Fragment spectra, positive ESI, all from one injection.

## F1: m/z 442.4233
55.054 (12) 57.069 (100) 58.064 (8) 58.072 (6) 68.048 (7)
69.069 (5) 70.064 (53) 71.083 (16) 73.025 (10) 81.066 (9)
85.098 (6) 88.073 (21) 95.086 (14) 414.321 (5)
Small ions: 95.086 C7H11+, 70.064 C4H8N+, 69.069 C5H9+, 58.064 C3H8N+, 57.069 C4H9+, 55.054 C4H7+. Commonly read as 70.064 (proline immonium), though other structures fit. Ranked ion formulas (unconfirmed): C27H56NO3+ (60% of fragment height). Observed at 3.4 min.

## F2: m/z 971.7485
57.069 (40)[C4H9+] 67.054 (66)[C5H7+] 69.070 (100)[C5H9+] 81.068 (73) 95.084 (80)[C7H11+]
97.100 (43)[C7H13+] 321.237 (34)[C18H34NaO3+] 337.232 (73)[C18H34NaO4+] 339.247 (46)[C18H36NaO4+] 657.495 (42)
673.497 (67) 674.495 (55) 675.512 (85) 676.512 (39)
Ion formula probably C57H104NaO10+. Observed at 3.4 min.

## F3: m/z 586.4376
57.070 (100)[C4H9+] 58.072 (5) 72.079 (6)[C4H10N+] 147.116 (8)[C11H15+] 156.018 (12)
170.034 (17) 174.027 (13) 184.054 (7) 230.091 (5)[C10H17NO3P+] 250.061 (61)[C12H13NO3P+]
251.066 (7) 306.123 (22)[C16H21NO3P+] 307.128 (5) 362.188 (5)[C20H29NO3P+]
Ion formula probably C36H61NO3P+. Class: Benzene and substituted derivatives. Observed at 3.5 min.

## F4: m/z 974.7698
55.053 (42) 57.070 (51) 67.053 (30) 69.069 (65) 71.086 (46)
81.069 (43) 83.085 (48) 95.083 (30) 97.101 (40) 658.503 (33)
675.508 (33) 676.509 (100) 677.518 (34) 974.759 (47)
Small ions: 97.101 C7H13+, 83.085 C6H11+, 71.086 C5H11+, 69.069 C5H9+, 57.070 C4H9+, 55.053 C4H7+. Observed at 3.5 min.

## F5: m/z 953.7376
55.053 (33)[C4H7+] 57.069 (29)[C4H9+] 67.053 (62)[C5H7+] 69.068 (79)[C5H9+] 71.084 (40)[C5H11+]
81.069 (60)[C6H9+] 83.086 (56)[C6H11+] 95.085 (56)[C7H11+] 97.100 (44)[C7H13+] 109.098 (37)
321.236 (58)[C18H34NaO3+] 655.488 (29) 657.501 (100) 658.503 (34)
Ion formula probably C57H102NaO9+. This ion alone may not settle the call. Observed at 3.5 min.

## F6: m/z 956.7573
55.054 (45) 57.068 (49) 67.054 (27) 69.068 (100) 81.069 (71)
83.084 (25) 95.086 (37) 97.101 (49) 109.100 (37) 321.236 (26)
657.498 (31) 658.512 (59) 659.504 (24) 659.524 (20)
Ion formula probably C57H104NaO9+. Class: Glycerolipids. The selected precursor is its M+1 isotope peak. Observed at 3.5 min.

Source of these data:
Sample origin: Antarctic bacteria
Acquired on: Agilent QTOF
Medium: M1
Project: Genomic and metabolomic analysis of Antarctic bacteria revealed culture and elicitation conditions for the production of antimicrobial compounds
Tags: Metabolome, Antarctic, Bacteria
